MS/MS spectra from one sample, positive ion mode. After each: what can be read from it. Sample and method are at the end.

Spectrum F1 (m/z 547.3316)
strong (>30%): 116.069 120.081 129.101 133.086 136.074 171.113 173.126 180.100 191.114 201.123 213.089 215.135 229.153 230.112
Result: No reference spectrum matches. Formula: undetermined. By mass alone: 120.081 C8H10N+, 116.069 C5H10NO2+. Observed at 237 s.

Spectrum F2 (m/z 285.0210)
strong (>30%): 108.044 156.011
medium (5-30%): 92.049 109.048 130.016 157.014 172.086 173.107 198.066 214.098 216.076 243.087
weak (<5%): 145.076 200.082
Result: Fragment formulas: 172.086 C10H10N3+, 156.011 C6H6NO2S+, 145.076 C9H9N2+, 130.016 C4H5ClN3+, 108.044 C6H6NO+, 92.049 C6H6N+. [M+H]+ of C10H9ClN4O2S; probably Sulfaclozine, Nc1ccc(S(=O)(=O)Nc2cncc(Cl)n2)cc1 or a near isomer. Class: Benzene and substituted derivatives. Observed at 214 s.
Chance of each structure for C10H9ClN4O2S [M+H]+: Sulfaclozine, Nc1ccc(S(=O)(=O)Nc2cncc(Cl)n2)cc1 38%; Sulfachloropyridazine, Nc1ccc(S(=O)(=O)Nc2ccc(Cl)nn2)cc1 24%; sulfachlorpyrazine, Nc1ccc(S(=O)(=O)Nc2cnc(Cl)cn2)cc1 6%; other 32%

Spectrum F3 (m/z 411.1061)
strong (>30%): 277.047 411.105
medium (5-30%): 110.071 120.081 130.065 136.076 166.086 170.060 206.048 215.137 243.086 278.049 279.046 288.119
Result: C17H20ClN4O6+; most likely C17H19ClN4O6 as [M+H]+. No structure assigned. Class: Pteridines and derivatives. A better scan would help confirm this. Observed at 229 s.
Chance of each structure for C17H19ClN4O6 [M+H]+: CCc1cc2c(cc1Cl)nc1c(=O)[nH]c(=O)nc-1n2CC(O)C(O)C(O)CO 8%; Cc1cc2nc3c(=O)n(Cl)c(=O)nc-3n(CC(O)C(O)C(O)CO)c2cc1C 7%; Cc1cc2c(nc3c(=O)[nH]c(=O)nc-3n2CC(O)C(O)C(O)CO)c(Cl)c1C (in silico) 5%; other 80%

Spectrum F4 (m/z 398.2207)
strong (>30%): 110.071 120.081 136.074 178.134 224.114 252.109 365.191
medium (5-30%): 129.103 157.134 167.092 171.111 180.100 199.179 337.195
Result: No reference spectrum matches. Formula: undetermined. By mass alone: 129.103 C6H13N2O+, 120.081 C8H10N+. Observed at 207 s.

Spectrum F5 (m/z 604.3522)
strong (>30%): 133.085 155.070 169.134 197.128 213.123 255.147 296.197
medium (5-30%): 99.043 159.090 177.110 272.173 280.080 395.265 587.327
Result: Best ion formula, uncertain: C26H54NO14+. A better scan would help confirm this. Observed at 232 s.

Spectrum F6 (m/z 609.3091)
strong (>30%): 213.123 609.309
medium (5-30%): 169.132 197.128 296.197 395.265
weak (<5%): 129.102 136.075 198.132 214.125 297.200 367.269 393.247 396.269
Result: Best ion formula, uncertain: C26H50NaO14+. Another ion of the same compound would help confirm this. Observed at 236 s.

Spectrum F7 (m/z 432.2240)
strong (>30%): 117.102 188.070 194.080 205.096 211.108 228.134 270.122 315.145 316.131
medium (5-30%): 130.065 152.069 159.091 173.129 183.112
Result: Main product ions: 315.145 C16H19N4O3+, 194.080 C10H12NO3+, 188.070 C11H10NO2+, 117.102 C5H13N2O+. [M+H]+ of C21H29N5O5; probably CC(C)C(N)C(=O)NC(CCC(N)=O)C(=O)NC(Cc1c[nH]c2ccccc12)C(=O)O or a near isomer. Observed at 209 s.
Chance of each structure for C21H29N5O5 [M+H]+: CC(C)C(N)C(=O)NC(CCC(N)=O)C(=O)NC(Cc1c[nH]c2ccccc12)C(=O)O 76%; other 24%

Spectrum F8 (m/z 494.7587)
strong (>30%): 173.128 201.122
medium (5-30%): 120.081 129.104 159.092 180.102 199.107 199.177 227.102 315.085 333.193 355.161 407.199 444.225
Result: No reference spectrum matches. Formula: undetermined. By mass alone: 120.081 C8H10N+. Observed at 215 s.

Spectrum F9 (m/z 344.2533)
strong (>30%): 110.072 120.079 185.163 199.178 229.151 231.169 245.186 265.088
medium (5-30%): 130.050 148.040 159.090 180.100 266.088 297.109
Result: Best ion formula, uncertain: C17H34N3O4+. A better scan would help confirm this. Observed at 210 s.
Chance of each structure for C17H33N3O4 [M+H]+: Val-Ile-Ile, CCC(C)C(NC(=O)C(NC(=O)C(N)C(C)C)C(C)CC)C(=O)O 17%; Val-Leu-Ile, CCC(C)C(NC(=O)C(CC(C)C)NC(=O)C(N)C(C)C)C(=O)O 11%; Val-Ile-Leu, CCC(C)C(NC(=O)C(N)C(C)C)C(=O)NC(CC(C)C)C(=O)O 7%; other 65%

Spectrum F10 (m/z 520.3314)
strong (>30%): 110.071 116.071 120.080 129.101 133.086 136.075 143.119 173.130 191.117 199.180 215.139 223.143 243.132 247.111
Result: Best ion formula, uncertain: C22H50NO12+. A better scan would help confirm this. Observed at 229 s.

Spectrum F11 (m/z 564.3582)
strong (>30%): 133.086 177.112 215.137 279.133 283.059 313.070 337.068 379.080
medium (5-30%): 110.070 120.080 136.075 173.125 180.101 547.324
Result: Ion formula C24H54NO13+; adduct and structure open. A better scan would help confirm this. Observed at 237 s.

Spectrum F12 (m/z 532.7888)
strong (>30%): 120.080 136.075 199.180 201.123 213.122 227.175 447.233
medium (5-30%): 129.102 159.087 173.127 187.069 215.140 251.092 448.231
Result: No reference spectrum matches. Formula: undetermined. By mass alone: 120.080 C8H10N+. Observed at 229 s.

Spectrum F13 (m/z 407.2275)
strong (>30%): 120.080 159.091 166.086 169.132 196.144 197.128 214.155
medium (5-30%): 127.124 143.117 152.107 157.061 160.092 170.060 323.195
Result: Best ion formula, uncertain: C20H31N4O5+. A better scan would help confirm this. Observed at 231 s.
Chance of each structure for C20H30N4O5 [M+H]+: CC(NC(=O)C(C)NC(=O)C(N)C(C)C)C(=O)NC(Cc1ccccc1)C(=O)O 11%; CC(N)C(=O)NC(C(=O)NC(C)C(=O)NC(Cc1ccccc1)C(=O)O)C(C)C 6%; other 83%

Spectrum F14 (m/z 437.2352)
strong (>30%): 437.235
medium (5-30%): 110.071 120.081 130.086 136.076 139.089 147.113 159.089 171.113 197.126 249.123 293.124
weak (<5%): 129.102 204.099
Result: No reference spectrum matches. Formula: undetermined. By mass alone: 120.081 C8H10N+. Observed at 205 s.

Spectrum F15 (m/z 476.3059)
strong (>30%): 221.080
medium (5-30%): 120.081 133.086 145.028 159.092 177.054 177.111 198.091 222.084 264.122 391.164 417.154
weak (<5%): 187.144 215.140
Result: Fragments: 221.080 C12H13O4+, 177.054 C10H9O3+, 133.086 C6H13O3+. [M+NH4]+ of C20H42O11; best candidate, uncertain: decaethylene glycol, OCCOCCOCCOCCOCCOCCOCCOCCOCCOCCO. Observed at 216 s.
Chance of each structure for C20H42O11 [M+NH4]+: decaethylene glycol, OCCOCCOCCOCCOCCOCCOCCOCCOCCOCCO 62%; CCOC(O)COCCOCCOCCOCCOCCOCCOCCOCCO 3%; other 35%

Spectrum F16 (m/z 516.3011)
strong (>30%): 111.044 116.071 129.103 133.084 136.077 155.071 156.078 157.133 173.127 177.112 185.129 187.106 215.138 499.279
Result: Best ion formula, uncertain: C22H46NO12+. A better scan would help confirm this. Observed at 215 s.

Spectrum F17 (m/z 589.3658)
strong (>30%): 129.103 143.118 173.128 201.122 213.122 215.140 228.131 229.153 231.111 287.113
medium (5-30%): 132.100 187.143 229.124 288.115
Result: Best ion formula, uncertain: C30H49N6O6+. Another ion of the same compound would help confirm this. Observed at 207 s.

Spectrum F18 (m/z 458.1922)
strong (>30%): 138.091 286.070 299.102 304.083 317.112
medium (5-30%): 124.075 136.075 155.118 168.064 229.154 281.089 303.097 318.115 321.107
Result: Fragment formulas: 317.112 C16H17N2O5+, 304.083 C15H14NO6+, 299.102 C16H15N2O4+, 138.091 C8H12NO+. Best ion formula, uncertain: C23H28N3O7+. Observed at 223 s.

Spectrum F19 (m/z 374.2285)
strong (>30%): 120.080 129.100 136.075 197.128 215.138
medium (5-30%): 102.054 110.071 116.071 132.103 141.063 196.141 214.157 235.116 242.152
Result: Best ion formula, uncertain: C17H32N3O6+. A better scan would help confirm this. Observed at 205 s.
Chance of each structure for C17H31N3O6 [M+H]+: Glu-Leu-Leu, CC(C)CC(NC(=O)C(CC(C)C)NC(=O)C(N)CCC(=O)O)C(=O)O 5%; Glu-Leu-Ile, CCC(C)C(NC(=O)C(CC(C)C)NC(=O)C(N)CCC(=O)O)C(=O)O 3%; CC(C)CC(NC(=O)C(CC(C)C)NC(=O)CCC(N)C(=O)O)C(=O)O 3%; Glu-Ile-Leu, CCC(C)C(NC(=O)C(N)CCC(=O)O)C(=O)NC(CC(C)C)C(=O)O 3%; other 86%

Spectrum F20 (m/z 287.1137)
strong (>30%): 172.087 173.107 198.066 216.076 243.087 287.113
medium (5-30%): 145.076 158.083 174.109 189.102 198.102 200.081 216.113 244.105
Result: Peaks explained: 244.105 C13H14N3O2+, 243.087 C12H11N4O2+, 216.076 C11H10N3O2+, 198.066 C11H8N3O+, 173.107 C11H13N2+, 172.087 C10H10N3+. [M+H]+ of C14H14N4O3, probably 10-(2-hydroxyethyl)-7,8-dimethylbenzo[g]pteridine-2,4-dione, Cc1cc2nc3c(=O)[nH]c(=O)nc-3n(CCO)c2cc1C. Observed at 206 s.
Chance of each structure for C14H14N4O3 [M+H]+: 10-(2-hydroxyethyl)-7,8-dimethylbenzo[g]pteridine-2,4-dione, Cc1cc2nc3c(=O)[nH]c(=O)nc-3n(CCO)c2cc1C 77%; other 23%

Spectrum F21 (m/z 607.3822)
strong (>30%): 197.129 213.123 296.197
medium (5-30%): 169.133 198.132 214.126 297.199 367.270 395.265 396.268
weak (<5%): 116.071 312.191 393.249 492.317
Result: Assigned ions: 213.123 C10H17N2O3+, 197.129 C10H17N2O2+. Tentatively CC(C)C(NC(=O)C1CCCN1)C(=O)NC(C(=O)NC(C(=O)N1CCCC1C(=O)N1CCCC1C(=O)O)C(C)C)C(C)C or a related isomer (C30H50N6O7, [M+H]+). Class: Polypeptides. Observed at 211 s.
Chance of each structure for C30H50N6O7 [M+H]+: CC(C)C(NC(=O)C1CCCN1)C(=O)NC(C(=O)NC(C(=O)N1CCCC1C(=O)N1CCCC1C(=O)O)C(C)C)C(C)C 65%; CC(C)C(N)C(=O)N1CCCC1C(=O)NC(C(=O)NC(C(=O)N1CCCC1C(=O)N1CCCC1C(=O)O)C(C)C)C(C)C (in silico) 4%; other 31%

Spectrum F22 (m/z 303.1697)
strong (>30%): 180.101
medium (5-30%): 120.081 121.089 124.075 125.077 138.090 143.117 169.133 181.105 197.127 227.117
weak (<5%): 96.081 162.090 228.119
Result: C17H23N2O3+; most likely C17H22N2O3 as [M+H]+. No structure assigned. A better scan would help confirm this. Observed at 218 s.

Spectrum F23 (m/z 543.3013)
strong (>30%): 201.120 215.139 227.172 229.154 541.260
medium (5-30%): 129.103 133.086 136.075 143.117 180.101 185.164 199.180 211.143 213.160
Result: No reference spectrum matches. Formula: undetermined. By mass alone: 129.103 C6H13N2O+. Observed at 226 s.

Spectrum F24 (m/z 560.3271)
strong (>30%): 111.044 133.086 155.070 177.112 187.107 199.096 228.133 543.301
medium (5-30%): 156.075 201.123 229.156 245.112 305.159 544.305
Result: C24H50NO13+; most likely C24H46O13 as [M+NH4]+. No structure assigned. A better scan would help confirm this. Observed at 224 s.

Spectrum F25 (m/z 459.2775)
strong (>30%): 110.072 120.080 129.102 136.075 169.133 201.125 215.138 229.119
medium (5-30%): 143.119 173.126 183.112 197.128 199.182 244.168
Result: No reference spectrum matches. Formula: undetermined. By mass alone: 143.119 C7H15N2O+. Observed at 218 s.

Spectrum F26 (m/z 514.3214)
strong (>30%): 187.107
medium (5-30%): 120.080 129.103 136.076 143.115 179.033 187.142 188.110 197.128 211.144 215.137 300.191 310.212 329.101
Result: C24H44N5O7+; most likely C24H43N5O7 as [M+H]+. No structure assigned. A better scan would help confirm this. Observed at 230 s.

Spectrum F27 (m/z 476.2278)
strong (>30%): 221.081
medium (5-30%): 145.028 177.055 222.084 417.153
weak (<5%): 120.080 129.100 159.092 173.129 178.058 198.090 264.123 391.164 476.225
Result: Assigned ions: 417.153 C22H25O8+, 221.081 C12H13O4+, 177.055 C10H9O3+, 145.028 C9H5O2+, 120.080 C8H10N+. Best ion formula, uncertain: C25H34NO8+. Observed at 214 s.

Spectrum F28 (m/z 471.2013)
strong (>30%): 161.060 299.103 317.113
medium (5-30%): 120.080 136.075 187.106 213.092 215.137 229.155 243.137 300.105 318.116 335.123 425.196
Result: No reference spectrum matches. Formula: undetermined. Losses from the precursor: CH2O2 to 425.196. By mass alone: 120.080 C8H10N+. Observed at 232 s.

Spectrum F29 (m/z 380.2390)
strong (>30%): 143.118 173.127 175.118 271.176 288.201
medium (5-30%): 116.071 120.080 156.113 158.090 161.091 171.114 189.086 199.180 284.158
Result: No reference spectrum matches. Formula: undetermined. By mass alone: 116.071 C5H10NO2+. Observed at 207 s.

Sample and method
Organisms in the study include: Homo sapiens, Rattus norvegicus
MS platform: maXis
Preparation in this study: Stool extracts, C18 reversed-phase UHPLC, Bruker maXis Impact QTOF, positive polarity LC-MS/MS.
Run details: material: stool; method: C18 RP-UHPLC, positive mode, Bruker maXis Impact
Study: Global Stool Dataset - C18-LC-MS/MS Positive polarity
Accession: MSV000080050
